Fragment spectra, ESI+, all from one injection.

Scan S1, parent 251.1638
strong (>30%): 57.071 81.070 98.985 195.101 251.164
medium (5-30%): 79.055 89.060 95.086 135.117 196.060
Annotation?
Fragments with one fitting formula: 135.117 C10H15+, 95.086 C7H11+, 89.060 C4H9O2+, 81.070 C6H9+, 79.055 C6H7+, 57.071 C4H9+. Possible markers: 89.060 (polyethylene glycol unit). No formula scored well. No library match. tR 948 s.

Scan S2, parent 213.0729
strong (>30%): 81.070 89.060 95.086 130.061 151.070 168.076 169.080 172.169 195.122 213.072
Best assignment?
Fragments with one fitting formula: 89.060 C4H9O2+, 81.070 C6H9+. Possible markers: 89.060 (polyethylene glycol unit). No formula scored well. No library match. tR 962 s.

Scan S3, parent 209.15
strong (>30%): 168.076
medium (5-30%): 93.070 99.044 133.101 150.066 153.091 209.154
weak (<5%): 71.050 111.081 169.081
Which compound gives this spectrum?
No formula scored well. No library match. tR 954 s.

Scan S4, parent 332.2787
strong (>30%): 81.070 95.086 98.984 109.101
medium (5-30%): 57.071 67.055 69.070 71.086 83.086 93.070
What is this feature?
Fragments with one fitting formula: 109.101 C8H13+, 95.086 C7H11+, 93.070 C7H9+, 83.086 C6H11+, 81.070 C6H9+, 71.086 C5H11+, 69.070 C5H9+, 67.055 C5H7+, 57.071 C4H9+. No formula scored well. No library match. tR 958 s.

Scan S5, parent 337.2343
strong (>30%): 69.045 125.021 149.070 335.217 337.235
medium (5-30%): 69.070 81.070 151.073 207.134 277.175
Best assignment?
Fragments with one fitting formula: 81.070 C6H9+, 69.070 C5H9+, 69.045 C3H5N2+. No formula scored well. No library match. tR 953 s.

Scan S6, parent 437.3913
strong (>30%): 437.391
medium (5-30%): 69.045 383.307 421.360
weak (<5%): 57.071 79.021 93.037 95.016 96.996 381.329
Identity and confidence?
Fragments with one fitting formula: 69.045 C3H5N2+, 57.071 C4H9+. No formula scored well. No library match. tR 945 s.

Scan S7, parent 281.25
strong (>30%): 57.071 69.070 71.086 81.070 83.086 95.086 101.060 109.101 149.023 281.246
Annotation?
Fragments with one fitting formula: 81.070 C6H9+, 71.086 C5H11+, 69.070 C5H9+, 57.071 C4H9+. No formula scored well. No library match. tR 956 s.

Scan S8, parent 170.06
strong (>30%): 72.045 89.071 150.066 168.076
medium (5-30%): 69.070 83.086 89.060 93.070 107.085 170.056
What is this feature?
Fragments with one fitting formula: 107.085 C8H11+, 93.070 C7H9+, 89.071 C3H9N2O+, 89.060 C4H9O2+. Possible markers: 89.060 (polyethylene glycol unit). No formula scored well. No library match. tR 959 s.

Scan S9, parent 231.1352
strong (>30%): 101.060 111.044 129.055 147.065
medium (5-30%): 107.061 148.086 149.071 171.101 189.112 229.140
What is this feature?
Fragments with one fitting formula: 111.044 C6H7O2+, 101.060 C5H9O2+. No formula scored well. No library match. tR 952 s.

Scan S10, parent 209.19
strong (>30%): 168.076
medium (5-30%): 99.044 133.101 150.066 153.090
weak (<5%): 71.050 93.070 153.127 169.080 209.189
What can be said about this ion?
No formula scored well. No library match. tR 941 s.

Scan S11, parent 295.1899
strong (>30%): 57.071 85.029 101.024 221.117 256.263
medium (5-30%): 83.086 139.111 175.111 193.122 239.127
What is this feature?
Fragments with one fitting formula: 101.024 C4H5O3+, 85.029 C4H5O2+, 83.086 C6H11+, 57.071 C4H9+. No formula scored well. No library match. tR 946 s.

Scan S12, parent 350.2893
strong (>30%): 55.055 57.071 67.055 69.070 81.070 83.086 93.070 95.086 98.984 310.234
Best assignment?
Fragments with one fitting formula: 95.086 C7H11+, 93.070 C7H9+, 83.086 C6H11+, 81.070 C6H9+, 69.070 C5H9+, 67.055 C5H7+, 57.071 C4H9+, 55.055 C4H7+. No formula scored well. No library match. tR 951 s.

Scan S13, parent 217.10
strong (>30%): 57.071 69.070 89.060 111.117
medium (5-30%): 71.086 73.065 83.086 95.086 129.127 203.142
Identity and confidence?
Fragments with one fitting formula: 111.117 C8H15+, 95.086 C7H11+, 89.060 C4H9O2+, 83.086 C6H11+, 73.065 C4H9O+, 71.086 C5H11+, 69.070 C5H9+, 57.071 C4H9+. Possible markers: 89.060 (polyethylene glycol unit). No formula scored well. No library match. tR 963 s.

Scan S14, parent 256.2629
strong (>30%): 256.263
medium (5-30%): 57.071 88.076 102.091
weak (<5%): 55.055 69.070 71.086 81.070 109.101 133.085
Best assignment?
Fragments with one fitting formula: 102.091 C5H12NO+, 88.076 C4H10NO+, 71.086 C5H11+, 69.070 C5H9+, 57.071 C4H9+, 55.055 C4H7+. No formula scored well. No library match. tR 952 s.

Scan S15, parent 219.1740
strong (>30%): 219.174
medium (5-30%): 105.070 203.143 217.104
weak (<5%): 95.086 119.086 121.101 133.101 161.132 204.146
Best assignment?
Fragments with one fitting formula: 161.132 C12H17+, 133.101 C10H13+, 121.101 C9H13+, 119.086 C9H11+, 105.070 C8H9+, 95.086 C7H11+. No formula scored well. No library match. tR 961 s.

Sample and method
Organism or sample type: Streptomyces griseoflavus
Acquired on: Q Exactive
Preparation in this study: LC-purified hormaomycin analysed on a Q Exactive mass spectrometer.
Run type: standard
Method: Q Exactive
Strain: W384
Material: hormaomycin (LC purified)
Dataset: hormaomycin (Streptomyces griseoflavus W384)
Accession: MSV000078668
